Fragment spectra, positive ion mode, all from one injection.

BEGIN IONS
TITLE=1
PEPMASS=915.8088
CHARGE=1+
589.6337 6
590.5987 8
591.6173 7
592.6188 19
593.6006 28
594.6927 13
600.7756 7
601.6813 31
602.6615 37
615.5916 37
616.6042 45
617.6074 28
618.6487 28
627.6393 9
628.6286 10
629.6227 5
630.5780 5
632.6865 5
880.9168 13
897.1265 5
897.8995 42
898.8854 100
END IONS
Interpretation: Ion formula probably C57H107N2O6+. Another ion of the same compound would help confirm this. RT = 1661 s

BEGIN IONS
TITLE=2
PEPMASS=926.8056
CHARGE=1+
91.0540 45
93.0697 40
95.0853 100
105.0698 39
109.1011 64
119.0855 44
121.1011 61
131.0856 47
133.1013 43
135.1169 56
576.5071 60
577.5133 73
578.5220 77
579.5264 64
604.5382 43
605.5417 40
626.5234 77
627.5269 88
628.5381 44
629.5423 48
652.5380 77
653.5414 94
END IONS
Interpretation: Ion formula probably C59H106NO6+. RT = 1641 s

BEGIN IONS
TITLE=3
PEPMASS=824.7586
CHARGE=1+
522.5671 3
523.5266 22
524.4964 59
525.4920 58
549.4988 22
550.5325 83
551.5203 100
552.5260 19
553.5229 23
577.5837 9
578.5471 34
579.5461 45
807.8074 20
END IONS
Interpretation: Ion formula probably C51H100NO6+. What was isolated is the M+2 isotope of that ion. RT = 1651 s

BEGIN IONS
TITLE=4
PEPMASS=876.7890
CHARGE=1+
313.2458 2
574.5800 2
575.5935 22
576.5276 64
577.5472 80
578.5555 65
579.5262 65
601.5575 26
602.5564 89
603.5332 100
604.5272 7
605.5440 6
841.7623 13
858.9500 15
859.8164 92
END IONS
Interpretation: Ion formula probably C55H104NO6+. What was isolated is the M+2 isotope of that ion. RT = 1659 s

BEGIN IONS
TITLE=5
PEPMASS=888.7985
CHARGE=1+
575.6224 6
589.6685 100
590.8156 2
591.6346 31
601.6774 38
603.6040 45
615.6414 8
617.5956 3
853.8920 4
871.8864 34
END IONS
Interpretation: Ion formula probably C56H106NO6+. RT = 1663 s

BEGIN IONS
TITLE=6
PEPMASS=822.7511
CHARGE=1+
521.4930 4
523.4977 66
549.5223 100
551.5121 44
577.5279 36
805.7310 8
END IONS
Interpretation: Ion formula probably C51H100NO6+. RT = 1657 s

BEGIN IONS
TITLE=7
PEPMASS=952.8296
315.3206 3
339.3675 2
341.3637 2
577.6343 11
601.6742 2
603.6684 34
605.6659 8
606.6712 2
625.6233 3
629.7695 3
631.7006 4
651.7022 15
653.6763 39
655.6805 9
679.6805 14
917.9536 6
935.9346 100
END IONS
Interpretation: The ion is C61H110NO6+. A better scan would help confirm this. RT = 1668 s

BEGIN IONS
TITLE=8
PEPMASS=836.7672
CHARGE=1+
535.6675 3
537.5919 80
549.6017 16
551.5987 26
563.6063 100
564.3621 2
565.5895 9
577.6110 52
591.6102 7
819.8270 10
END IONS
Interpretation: Ion formula probably C52H102NO6+. A better scan would help confirm this. RT = 1664 s

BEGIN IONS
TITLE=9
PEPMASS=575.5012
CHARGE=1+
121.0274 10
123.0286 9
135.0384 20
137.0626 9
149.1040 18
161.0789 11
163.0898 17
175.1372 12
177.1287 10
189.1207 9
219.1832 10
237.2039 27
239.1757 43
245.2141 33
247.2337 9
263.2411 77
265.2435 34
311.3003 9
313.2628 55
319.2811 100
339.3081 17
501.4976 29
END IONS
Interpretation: The ion is C37H67O4+. A better scan would help confirm this. Some main peaks are unassigned, so the spectrum may be mixed. RT = 1652 s

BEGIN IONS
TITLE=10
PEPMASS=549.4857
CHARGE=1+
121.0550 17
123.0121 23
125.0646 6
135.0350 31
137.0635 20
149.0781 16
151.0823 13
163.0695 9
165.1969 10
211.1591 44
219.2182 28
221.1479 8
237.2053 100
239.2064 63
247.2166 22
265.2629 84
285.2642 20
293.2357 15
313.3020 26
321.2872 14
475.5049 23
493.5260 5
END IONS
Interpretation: The ion is C35H65O4+. A better scan would help confirm this. Some main peaks are unassigned, so the spectrum may be mixed. RT = 1649 s

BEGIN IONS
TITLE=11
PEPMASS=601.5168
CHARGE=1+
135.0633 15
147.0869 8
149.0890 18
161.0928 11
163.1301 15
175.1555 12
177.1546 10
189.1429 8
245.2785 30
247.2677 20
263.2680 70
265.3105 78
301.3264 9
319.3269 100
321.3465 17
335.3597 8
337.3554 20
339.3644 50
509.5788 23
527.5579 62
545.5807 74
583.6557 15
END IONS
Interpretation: Ion formula probably C39H69O4+. A better scan would help confirm this. Some main peaks are unassigned, so the spectrum may be mixed. RT = 1653 s

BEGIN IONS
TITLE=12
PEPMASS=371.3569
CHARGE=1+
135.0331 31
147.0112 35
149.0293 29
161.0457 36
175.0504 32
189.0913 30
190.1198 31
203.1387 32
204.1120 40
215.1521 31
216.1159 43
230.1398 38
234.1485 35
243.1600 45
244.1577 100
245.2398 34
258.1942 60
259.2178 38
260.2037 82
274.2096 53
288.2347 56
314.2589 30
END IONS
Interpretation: Ion formula probably C27H45+. What was isolated is the M+2 isotope of that ion. RT = 1669 s

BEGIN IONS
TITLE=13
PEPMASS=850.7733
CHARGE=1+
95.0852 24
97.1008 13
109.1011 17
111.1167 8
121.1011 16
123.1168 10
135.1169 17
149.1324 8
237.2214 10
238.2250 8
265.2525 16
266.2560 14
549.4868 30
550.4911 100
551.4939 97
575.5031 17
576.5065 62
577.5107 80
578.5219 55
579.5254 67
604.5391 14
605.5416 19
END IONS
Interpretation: Ion formula probably C53H102NO6+. What was isolated is the M+2 isotope of that ion. RT = 1648 s

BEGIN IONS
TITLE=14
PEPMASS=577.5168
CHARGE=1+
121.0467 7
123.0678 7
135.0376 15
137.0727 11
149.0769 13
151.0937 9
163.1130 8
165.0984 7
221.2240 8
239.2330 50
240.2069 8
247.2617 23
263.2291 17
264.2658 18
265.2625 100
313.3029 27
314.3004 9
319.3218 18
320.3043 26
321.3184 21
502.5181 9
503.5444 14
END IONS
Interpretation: The ion is C37H69O4+. A better scan would help confirm this. Some main peaks are unassigned, so the spectrum may be mixed. RT = 1654 s

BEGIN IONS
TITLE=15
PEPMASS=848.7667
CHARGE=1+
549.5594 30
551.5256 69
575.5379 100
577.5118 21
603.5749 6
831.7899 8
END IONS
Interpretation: Ion formula probably C53H102NO6+. A better scan would help confirm this. Confidence 0.78. RT = 1657 s.
Annotated peaks: m/z 575.5379 C38H71O3+; m/z 549.5594 C37H73O2+

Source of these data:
Mass spectrometer: LTQ Velos ETD
Sample: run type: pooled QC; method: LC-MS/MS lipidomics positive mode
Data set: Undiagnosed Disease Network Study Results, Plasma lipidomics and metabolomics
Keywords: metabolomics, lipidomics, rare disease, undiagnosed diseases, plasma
